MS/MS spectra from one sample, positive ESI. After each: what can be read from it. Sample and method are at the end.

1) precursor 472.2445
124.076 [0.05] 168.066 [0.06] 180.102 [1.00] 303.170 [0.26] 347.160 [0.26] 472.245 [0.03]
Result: Best ion formula, uncertain: C25H34N3O6+. This scan alone may not settle the call. (p = 0.80). Retention 3.3 min.
Peak assignments: 124.076 C7H10NO+ | 168.066 C8H10NO3+ | 180.102 C10H14NO2+ | 303.170 C17H23N2O3+ loss of C8H11NO3 | 347.160 C18H23N2O5+ loss of C7H11NO | 472.245 precursor

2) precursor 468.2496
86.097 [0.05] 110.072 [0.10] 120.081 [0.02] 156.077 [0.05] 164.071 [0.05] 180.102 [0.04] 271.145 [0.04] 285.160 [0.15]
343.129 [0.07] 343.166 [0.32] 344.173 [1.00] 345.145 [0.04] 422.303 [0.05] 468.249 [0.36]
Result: Best ion formula, uncertain: C26H34N3O5+. This spectrum alone may not be enough to confirm it. (p = 0.66). Retention 3.4 min.
Peak assignments: 86.097 C5H12N+ | 110.072 C5H8N3+ | 156.077 C6H10N3O2+ | 164.071 C9H10NO2+ | 180.102 C10H14NO2+ | 285.160 C17H21N2O2+ loss of C9H13NO3 | 343.129 C18H19N2O5+ loss of C8H15N | 343.166 C19H23N2O4+ loss of C7H11NO | 344.173 C19H24N2O4+• | 345.145 C18H21N2O5+ loss of C8H13N | 468.249 precursor

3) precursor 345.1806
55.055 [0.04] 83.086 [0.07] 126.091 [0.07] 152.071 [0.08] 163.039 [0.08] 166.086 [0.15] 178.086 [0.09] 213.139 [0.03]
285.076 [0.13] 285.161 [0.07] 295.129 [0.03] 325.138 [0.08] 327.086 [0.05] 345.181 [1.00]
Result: Best ion formula, uncertain: C19H25N2O4+. (p = 0.67). Retention 3.4 min.
Ranked candidates for C19H24N2O4 [M+H]+: CC1=NC(=Cc2[nH]c(C)c(CCC(=O)O)c2C)C(C)=C1CCC(=O)O 0.25 | not listed 0.75
Peak assignments: 55.055 C4H7+ | 83.086 C6H11+ | 126.091 C7H12NO+ | 152.071 C8H10NO2+ loss of C11H15NO2 | 163.039 C9H7O3+ loss of C10H18N2O | 166.086 C9H12NO2+ loss of C10H13NO2 | 178.086 C10H12NO2+ loss of C9H13NO2 | 213.139 C14H17N2+ loss of C5H8O4 | 285.161 C17H21N2O2+ loss of C2H4O2 | 345.181 precursor

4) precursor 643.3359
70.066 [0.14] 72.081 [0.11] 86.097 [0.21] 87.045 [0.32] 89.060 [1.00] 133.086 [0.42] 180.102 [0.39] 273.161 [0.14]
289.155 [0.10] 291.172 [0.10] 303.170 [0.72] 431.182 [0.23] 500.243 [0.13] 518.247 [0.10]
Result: Best ion formula, uncertain: C33H47N4O9+. This scan alone may not settle the call. (p = 0.65). Retention 3.5 min.
Peak assignments: 70.066 C4H8N+ | 72.081 C4H10N+ | 86.097 C5H12N+ | 87.045 C4H7O2+ | 180.102 C10H14NO2+ | 273.161 C16H21N2O2+ | 289.155 C16H21N2O3+ | 291.172 C16H23N2O3+ | 431.182 C22H27N2O7+

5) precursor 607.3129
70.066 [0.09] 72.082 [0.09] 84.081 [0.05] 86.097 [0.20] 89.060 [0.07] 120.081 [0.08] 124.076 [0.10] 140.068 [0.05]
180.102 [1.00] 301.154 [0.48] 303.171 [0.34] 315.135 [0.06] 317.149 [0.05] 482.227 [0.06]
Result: Best ion formula, uncertain: C33H43N4O7+. (p = 0.72). Retention 3.5 min.
Peak assignments: 70.066 C4H8N+ | 72.082 C4H10N+ | 84.081 C5H10N+ | 86.097 C5H12N+ | 120.081 C8H10N+ | 124.076 C7H10NO+ | 180.102 C10H14NO2+ | 303.171 C17H23N2O3+ | 315.135 C17H19N2O4+ | 317.149 C17H21N2O4+

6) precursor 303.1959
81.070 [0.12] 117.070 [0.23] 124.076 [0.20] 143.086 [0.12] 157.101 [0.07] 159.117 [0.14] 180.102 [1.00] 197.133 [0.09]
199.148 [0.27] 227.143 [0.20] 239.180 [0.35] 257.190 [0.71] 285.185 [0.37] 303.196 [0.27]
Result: The ion is C19H27O3+. (p = 1.00). Retention 3.5 min.
Peak assignments: 81.070 C6H9+ | 117.070 C9H9+ loss of C10H18O3 | 143.086 C11H11+ loss of C8H16O3 | 157.101 C12H13+ loss of C7H14O3 | 159.117 C12H15+ loss of C7H12O3 | 197.133 C15H17+ loss of C4H10O3 | 199.148 C15H19+ loss of C4H8O3 | 227.143 C16H19O+ loss of C3H8O2 | 239.180 C18H23+ loss of CH2O2 + H2O | 257.190 C18H25O+ loss of CH2O2 | 285.185 C19H25O2+ loss of H2O | 303.196 precursor

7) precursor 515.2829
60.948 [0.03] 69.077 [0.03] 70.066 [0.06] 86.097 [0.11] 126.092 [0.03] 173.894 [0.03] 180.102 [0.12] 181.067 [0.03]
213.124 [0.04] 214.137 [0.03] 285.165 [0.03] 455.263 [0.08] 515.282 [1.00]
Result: Neutral losses: C2H4O2 to 455.263. Small ions: 126.092 C7H12NO+, 86.097 C5H12N+, 70.066 C4H8N+. Often a marker: 86.097 (leucine or isoleucine immonium), 70.066 (proline immonium); isomers are possible. Retention 3.5 min.

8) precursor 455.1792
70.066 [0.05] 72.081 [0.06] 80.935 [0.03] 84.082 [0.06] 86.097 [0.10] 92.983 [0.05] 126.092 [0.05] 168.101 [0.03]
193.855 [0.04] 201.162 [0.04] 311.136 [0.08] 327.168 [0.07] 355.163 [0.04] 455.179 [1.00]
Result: C22H28N2NaO7+; most likely C22H28N2O7 as [M+Na]+. No structure assigned. This scan alone may not settle the call. (p = 0.75). Retention 3.6 min.
Peak assignments: 70.066 C4H8N+ | 72.081 C4H10N+ | 84.082 C5H10N+ | 86.097 C5H12N+ | 126.092 C7H12NO+ | 355.163 C18H24N2NaO4+ loss of C4H4O3 | 455.179 precursor

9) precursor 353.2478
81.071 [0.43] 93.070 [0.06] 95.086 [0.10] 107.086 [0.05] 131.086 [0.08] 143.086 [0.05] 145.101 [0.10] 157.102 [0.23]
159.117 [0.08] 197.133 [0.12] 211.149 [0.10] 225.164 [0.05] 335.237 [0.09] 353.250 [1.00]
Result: Best ion formula, uncertain: C24H33O2+. (p = 0.81). Retention 3.6 min.
Peak assignments: 81.071 C6H9+ | 93.070 C7H9+ | 95.086 C7H11+ | 107.086 C8H11+ | 131.086 C10H11+ | 143.086 C11H11+ | 145.101 C11H13+ | 157.102 C12H13+ loss of C12H20O2 | 159.117 C12H15+ loss of C12H18O2 | 197.133 C15H17+ loss of C9H16O2 | 211.149 C16H19+ loss of C8H14O2 | 225.164 C17H21+ loss of C7H12O2 | 335.237 C24H31O+ loss of H2O | 353.250 precursor

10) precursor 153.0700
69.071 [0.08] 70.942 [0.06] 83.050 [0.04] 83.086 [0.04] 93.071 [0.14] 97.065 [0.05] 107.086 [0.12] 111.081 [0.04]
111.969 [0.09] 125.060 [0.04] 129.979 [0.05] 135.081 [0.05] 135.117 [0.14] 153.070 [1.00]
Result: Best ion formula, uncertain: C12H9+. Retention 3.6 min.

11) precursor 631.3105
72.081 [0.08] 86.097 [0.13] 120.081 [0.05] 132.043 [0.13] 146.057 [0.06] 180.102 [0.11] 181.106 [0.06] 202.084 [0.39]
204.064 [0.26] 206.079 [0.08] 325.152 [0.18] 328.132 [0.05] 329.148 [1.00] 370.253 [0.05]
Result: Best ion formula, uncertain: C33H44N4NaO7+. (p = 0.51). Retention 3.6 min.
Ranked candidates for C33H44N4O7 [M+Na]+: CCC1=C(C)C(Cc2[nH]c(Cc3[nH]c(CC4NC(=O)C(C)=C4CCO)c(C)c3CCC(=O)O)c(CCC(=O)O)c2C)NC1=O 0.25 | not listed 0.75
Peak assignments: 72.081 C4H10N+ | 86.097 C5H12N+ | 120.081 C8H10N+ | 132.043 C6H7NNaO+ | 146.057 C4H8N3O3+ | 180.102 C10H14NO2+ | 181.106 C6H14N4NaO+ | 202.084 C10H13NNaO2+ | 204.064 C9H11NNaO3+ | 206.079 C9H13NNaO3+ | 325.152 C14H21N4O5+ | 328.132 C20H19NNaO2+ | 329.148 C16H22N2NaO4+ | 370.253 C25H33NNa+

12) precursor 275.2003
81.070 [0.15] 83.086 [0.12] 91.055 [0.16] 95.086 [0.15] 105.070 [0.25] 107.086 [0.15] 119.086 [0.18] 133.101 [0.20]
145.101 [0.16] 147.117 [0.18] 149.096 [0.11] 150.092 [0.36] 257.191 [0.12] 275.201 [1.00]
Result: Neutral losses: H2O to 257.191. Small ions: 149.096 C10H13O+, 147.117 C11H15+, 145.101 C11H13+, 133.101 C10H13+, 119.086 C9H11+, 107.086 C8H11+, 105.070 C8H9+, 95.086 C7H11+, 91.055 C7H7+, 83.086 C6H11+, 81.070 C6H9+. Often a marker: 91.055 (benzyl or tropylium); isomers are possible. Retention 3.7 min.

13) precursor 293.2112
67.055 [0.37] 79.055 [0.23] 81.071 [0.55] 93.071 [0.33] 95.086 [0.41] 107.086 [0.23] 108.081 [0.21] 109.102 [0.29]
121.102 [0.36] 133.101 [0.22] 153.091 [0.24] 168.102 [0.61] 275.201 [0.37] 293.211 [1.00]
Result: The ion is C18H29O3+. Likely class: Fatty Acyls. (p = 1.00). Retention 3.7 min.
Peak assignments: 67.055 C5H7+ | 79.055 C6H7+ | 81.071 C6H9+ | 93.071 C7H9+ | 95.086 C7H11+ loss of C11H18O3 | 107.086 C8H11+ loss of C10H18O3 | 109.102 C8H13+ loss of C10H16O3 | 121.102 C9H13+ loss of C9H16O3 | 133.101 C10H13+ loss of C8H16O3 | 153.091 C9H13O2+ loss of C9H16O | 275.201 C18H27O2+ loss of H2O | 293.211 precursor

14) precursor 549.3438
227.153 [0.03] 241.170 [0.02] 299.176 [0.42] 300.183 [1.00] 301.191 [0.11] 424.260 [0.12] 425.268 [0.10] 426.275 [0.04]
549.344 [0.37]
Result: Best ion formula, uncertain: C32H45N4O4+. Likely class: Tetrapyrroles and derivatives. This scan alone may not settle the call. (p = 0.88). Retention 3.7 min.
Peak assignments: 299.176 C18H23N2O2+ | 300.183 C18H24N2O2+• | 301.191 C18H25N2O2+ | 424.260 C25H34N3O3+ loss of C7H11NO | 549.344 precursor

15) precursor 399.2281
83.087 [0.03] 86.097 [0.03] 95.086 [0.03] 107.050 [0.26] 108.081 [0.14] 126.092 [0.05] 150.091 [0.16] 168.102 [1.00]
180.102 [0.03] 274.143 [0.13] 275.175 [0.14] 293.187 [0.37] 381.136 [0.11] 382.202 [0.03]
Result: C23H31N2O4+; most likely C23H30N2O4 as [M+H]+. No structure assigned. (p = 0.83). Retention 3.8 min.
Peak assignments: 107.050 C7H7O+ | 108.081 C7H10N+ | 126.092 C7H12NO+ | 150.091 C9H12NO+ | 168.102 C9H14NO2+ | 293.187 C16H25N2O3+ loss of C7H6O

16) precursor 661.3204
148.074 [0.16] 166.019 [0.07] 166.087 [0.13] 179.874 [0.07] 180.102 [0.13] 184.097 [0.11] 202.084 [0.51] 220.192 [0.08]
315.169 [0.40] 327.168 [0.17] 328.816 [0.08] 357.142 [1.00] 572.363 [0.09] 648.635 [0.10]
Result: Best ion formula, uncertain: C34H46N4NaO8+. Likely class: Tetrapyrroles and derivatives. (p = 0.70). Retention 3.9 min.
Peak assignments: 148.074 C7H11NNaO+ | 166.087 C9H12NO2+ | 180.102 C10H14NO2+ | 184.097 C9H14NO3+ | 202.084 C10H13NNaO2+ | 220.192 C11H26NO3+ | 315.169 C16H24N2NaO3+

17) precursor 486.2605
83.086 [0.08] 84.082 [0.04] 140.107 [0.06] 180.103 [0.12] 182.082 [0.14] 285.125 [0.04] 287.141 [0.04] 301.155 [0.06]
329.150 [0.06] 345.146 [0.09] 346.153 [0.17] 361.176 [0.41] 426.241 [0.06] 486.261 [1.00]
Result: Best ion formula, uncertain: C26H36N3O6+. (p = 0.72). Retention 3.9 min.
Peak assignments: 83.086 C6H11+ | 84.082 C5H10N+ | 140.107 C8H14NO+ | 180.103 C10H14NO2+ | 182.082 C9H12NO3+ | 285.125 C16H17N2O3+ | 287.141 C16H19N2O3+ loss of C10H17NO3 | 301.155 C17H21N2O3+ loss of C9H15NO3 | 329.150 C18H21N2O4+ loss of C8H15NO2 | 345.146 C18H21N2O5+ loss of C8H15NO | 346.153 C18H22N2O5+• | 361.176 C19H25N2O5+ loss of C7H11NO | 426.241 C24H32N3O4+ loss of C2H4O2 | 486.261 precursor

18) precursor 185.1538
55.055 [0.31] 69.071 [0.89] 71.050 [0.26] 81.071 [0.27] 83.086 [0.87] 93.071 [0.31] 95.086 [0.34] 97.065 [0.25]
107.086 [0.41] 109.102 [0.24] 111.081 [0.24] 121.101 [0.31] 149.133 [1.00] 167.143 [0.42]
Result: [M+H]+ of C11H20O2; probably delta-Undecalactone, CCCCCCC1CCCC(=O)O1 or a near isomer. (p = 0.78). Retention 3.9 min.
Ranked candidates: delta-Undecalactone, CCCCCCC1CCCC(=O)O1 as [M+H]+ 0.15 | 11-hydroxyundecanoic acid, O=C(O)CCCCCCCCCCO as [M+H-H2O]+ 0.06 | CCCCCCC1(C)CCC(=O)O1 as [M+H]+ 0.04 | not listed 0.75
Peak assignments: 55.055 C4H7+ loss of C7H14O2 | 69.071 C5H9+ loss of C6H12O2 | 71.050 C4H7O+ loss of C7H14O | 81.071 C6H9+ loss of C5H12O2 | 83.086 C6H11+ loss of C5H10O2 | 93.071 C7H9+ loss of C4H12O2 | 95.086 C7H11+ loss of C4H10O2 | 97.065 C6H9O+ loss of C5H12O | 107.086 C8H11+ loss of C3H10O2 | 109.102 C8H13+ loss of C3H8O2 | 111.081 C7H11O+ loss of C4H10O | 121.101 C9H13+ loss of C2H8O2 | 149.133 C11H17+ loss of 2 H2O | 167.143 C11H19O+ loss of H2O

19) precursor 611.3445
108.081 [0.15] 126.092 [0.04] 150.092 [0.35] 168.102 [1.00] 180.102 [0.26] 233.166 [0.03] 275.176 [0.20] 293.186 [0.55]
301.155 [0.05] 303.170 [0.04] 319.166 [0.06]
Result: Best ion formula, uncertain: C33H47N4O7+. Likely class: Tetrapyrroles and derivatives. (p = 0.85). Retention 3.9 min.
Peak assignments: 108.081 C7H10N+ | 150.092 C9H12NO+ | 168.102 C9H14NO2+ | 180.102 C10H14NO2+ | 275.176 C16H23N2O2+ | 293.186 C16H25N2O3+ | 301.155 C17H21N2O3+ | 303.170 C17H23N2O3+ | 319.166 C17H23N2O4+

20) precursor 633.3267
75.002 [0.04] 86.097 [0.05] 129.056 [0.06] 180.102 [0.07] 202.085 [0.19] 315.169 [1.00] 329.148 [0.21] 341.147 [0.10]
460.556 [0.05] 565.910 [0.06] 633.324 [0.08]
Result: C33H46N4NaO7+; most likely C33H46N4O7 as [M+Na]+. No structure assigned. Likely class: Tetrapyrroles and derivatives. This ion alone may not settle the call. (p = 0.79). Retention 3.9 min.
Peak assignments: 86.097 C5H12N+ | 180.102 C10H14NO2+ | 202.085 C10H13NNaO2+ | 315.169 C16H24N2NaO3+ | 633.324 precursor

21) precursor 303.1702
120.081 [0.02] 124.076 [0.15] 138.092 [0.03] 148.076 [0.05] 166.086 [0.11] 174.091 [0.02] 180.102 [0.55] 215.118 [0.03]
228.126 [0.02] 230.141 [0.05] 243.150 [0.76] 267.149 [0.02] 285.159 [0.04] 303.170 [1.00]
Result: Tentatively CCC1=C(C)C(=O)NC1=Cc1[nH]c(C)c(CCC(=O)O)c1C or a related isomer (C17H22N2O3, [M+H]+). Likely class: Tetrapyrroles and derivatives. (p = 0.51). Retention 3.9 min.
Ranked candidates for C17H22N2O3 [M+H]+: CCC1=C(C)C(=O)NC1=Cc1[nH]c(C)c(CCC(=O)O)c1C 0.29 | CCC1=C(CC)C(=Cc2[nH]cc(CCC(=O)O)c2C)NC1=O 0.05 | CCC1=C(C)C(=O)NC1=Cc1cc(C)c(CCCC(=O)O)[nH]1 0.04 | not listed 0.62
Peak assignments: 124.076 C7H10NO+ loss of C10H13NO2 | 148.076 C9H10NO+ loss of C8H13NO2 | 166.086 C9H12NO2+ loss of C8H11NO | 180.102 C10H14NO2+ loss of C7H9NO | 243.150 C15H19N2O+ loss of C2H4O2 | 303.170 precursor

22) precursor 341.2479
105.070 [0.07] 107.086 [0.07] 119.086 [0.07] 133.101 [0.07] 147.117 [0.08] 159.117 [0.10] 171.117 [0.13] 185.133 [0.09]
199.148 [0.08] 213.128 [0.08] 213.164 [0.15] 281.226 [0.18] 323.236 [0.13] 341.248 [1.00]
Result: C23H33O2+; most likely C23H36O4 as [M+H-2H2O]+. No structure assigned. Likely class: Steroids and steroid derivatives. (p = 0.85). Retention 3.9 min.
Ranked candidates for C23H36O4 [M+H-2H2O]+: CC(CC(=O)O)C1CCC2C3C=CC4CC(O)CCC4(C)C3CC(O)C12C 0.08 | CC(CC(=O)O)C1C=CC2C3C(O)CC4CC(O)CCC4(C)C3CCC12C (in silico) 0.03 | not listed 0.89
Peak assignments: 105.070 C8H9+ | 107.086 C8H11+ | 119.086 C9H11+ | 133.101 C10H13+ | 147.117 C11H15+ loss of C12H18O2 | 159.117 C12H15+ loss of C11H18O2 | 171.117 C13H15+ loss of C10H18O2 | 185.133 C14H17+ loss of C9H16O2 | 199.148 C15H19+ loss of C8H14O2 | 213.128 C15H17O+ loss of C8H16O | 213.164 C16H21+ loss of C7H12O2 | 281.226 C21H29+ loss of C2H4O2 | 341.248 precursor

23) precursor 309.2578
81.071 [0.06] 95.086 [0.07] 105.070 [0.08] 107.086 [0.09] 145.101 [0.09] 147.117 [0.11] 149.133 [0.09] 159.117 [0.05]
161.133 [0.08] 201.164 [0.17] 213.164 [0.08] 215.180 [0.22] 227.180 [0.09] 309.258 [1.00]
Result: Best ion formula, uncertain: C23H33+. May be an in-source fragment. (p = 0.63). Retention 4.0 min.
Peak assignments: 81.071 C6H9+ | 95.086 C7H11+ | 105.070 C8H9+ | 107.086 C8H11+ | 145.101 C11H13+ loss of C12H20 | 147.117 C11H15+ loss of C12H18 | 149.133 C11H17+ loss of C12H16 | 159.117 C12H15+ loss of C11H18 | 161.133 C12H17+ loss of C11H16 | 201.164 C15H21+ loss of C8H12 | 213.164 C16H21+ loss of C7H12 | 215.180 C16H23+ loss of C7H10 | 227.180 C17H23+ loss of C6H10 | 309.258 precursor

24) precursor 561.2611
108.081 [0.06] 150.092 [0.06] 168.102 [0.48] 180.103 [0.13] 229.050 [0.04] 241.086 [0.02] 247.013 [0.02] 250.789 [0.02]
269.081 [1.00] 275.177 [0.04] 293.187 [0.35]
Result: Small ions: 150.092 C9H12NO+, 108.081 C7H10N+. Ranked ion formulas (unconfirmed): C32H37N2O7+, score 0.08. Retention 4.0 min.

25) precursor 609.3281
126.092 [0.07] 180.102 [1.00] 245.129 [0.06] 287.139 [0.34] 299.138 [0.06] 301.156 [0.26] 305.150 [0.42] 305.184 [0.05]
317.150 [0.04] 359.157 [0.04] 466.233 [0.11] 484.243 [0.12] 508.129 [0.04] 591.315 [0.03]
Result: Best ion formula, uncertain: C33H45N4O7+. Likely class: Tetrapyrroles and derivatives. (p = 0.79). Retention 4.0 min.
Ranked candidates for C33H44N4O7 [M+H]+: CCC1=C(C)C(Cc2[nH]c(Cc3[nH]c(CC4NC(=O)C(C)=C4CCO)c(C)c3CCC(=O)O)c(CCC(=O)O)c2C)NC1=O 0.13 | not listed 0.87
Peak assignments: 126.092 C7H12NO+ | 180.102 C10H14NO2+ | 245.129 C14H17N2O2+ | 287.139 C16H19N2O3+ | 301.156 C17H21N2O3+ | 305.150 C16H21N2O4+ | 359.157 C14H23N4O7+

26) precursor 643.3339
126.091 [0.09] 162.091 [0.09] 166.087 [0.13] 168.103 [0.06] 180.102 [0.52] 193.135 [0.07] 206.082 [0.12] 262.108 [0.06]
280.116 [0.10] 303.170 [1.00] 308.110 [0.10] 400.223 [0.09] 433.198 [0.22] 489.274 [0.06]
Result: C33H47N4O9+; most likely C33H46N4O9 as [M+H]+. No structure assigned. This scan alone may not settle the call. (p = 0.75). Retention 4.0 min.
Peak assignments: 126.091 C7H12NO+ | 162.091 C10H12NO+ | 166.087 C9H12NO2+ | 168.103 C9H14NO2+ | 180.102 C10H14NO2+ | 193.135 C11H17N2O+ | 206.082 C11H12NO3+ | 262.108 C14H16NO4+ | 303.170 C17H23N2O3+ | 308.110 C10H18N3O8+ | 400.223 C22H30N3O4+ | 433.198 C22H29N2O7+

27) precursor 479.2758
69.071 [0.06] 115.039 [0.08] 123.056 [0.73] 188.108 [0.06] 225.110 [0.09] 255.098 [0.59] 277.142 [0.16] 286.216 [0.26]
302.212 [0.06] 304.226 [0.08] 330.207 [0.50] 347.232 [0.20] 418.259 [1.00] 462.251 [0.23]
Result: Best ion formula, uncertain: C25H39N2O7+. (p = 0.71). Retention 4.1 min.
Peak assignments: 69.071 C5H9+ | 115.039 C5H7O3+ | 123.056 C6H7N2O+ | 188.108 C12H14NO+ | 225.110 C7H17N2O6+ | 255.098 C11H15N2O5+ | 286.216 C19H28NO+ loss of C6H11NO6 | 302.212 C19H28NO2+ loss of C6H11NO5 | 330.207 C20H28NO3+ loss of C5H11NO4 | 418.259 C24H36NO5+ loss of CH3NO2 | 462.251 C25H36NO7+ loss of NH3

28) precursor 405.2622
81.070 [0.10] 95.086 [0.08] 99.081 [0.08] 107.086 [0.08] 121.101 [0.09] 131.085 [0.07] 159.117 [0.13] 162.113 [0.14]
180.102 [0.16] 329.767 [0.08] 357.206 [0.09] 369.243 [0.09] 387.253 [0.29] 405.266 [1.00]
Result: Neutral losses: H2O to 387.253. Small ions: 162.113 C7H16NO3+, 159.117 C12H15+, 121.101 C9H13+, 107.086 C8H11+, 99.081 C6H11O+, 95.086 C7H11+, 81.070 C6H9+. Retention 4.1 min.

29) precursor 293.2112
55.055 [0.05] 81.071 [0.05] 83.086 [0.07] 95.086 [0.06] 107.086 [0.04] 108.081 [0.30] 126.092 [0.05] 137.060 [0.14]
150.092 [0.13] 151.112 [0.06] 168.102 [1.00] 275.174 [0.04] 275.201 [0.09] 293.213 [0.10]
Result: The ion is C18H29O3+. Some main peaks are unassigned, so the spectrum may be mixed. Retention 4.1 min.

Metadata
Source: Homo sapiens
Mass spectrometer: Q Exactive
Run details: time: visit T1; extract: methanol-water (1:1); treatment: anti-inflammatory diet; method: C18 reverse phase, ESI positive, Q Exactive; material: feces; clinical group: rheumatoid arthritis
Data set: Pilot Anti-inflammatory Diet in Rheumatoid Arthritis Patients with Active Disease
Keywords: rheumatoid arthritis, diet
Accession: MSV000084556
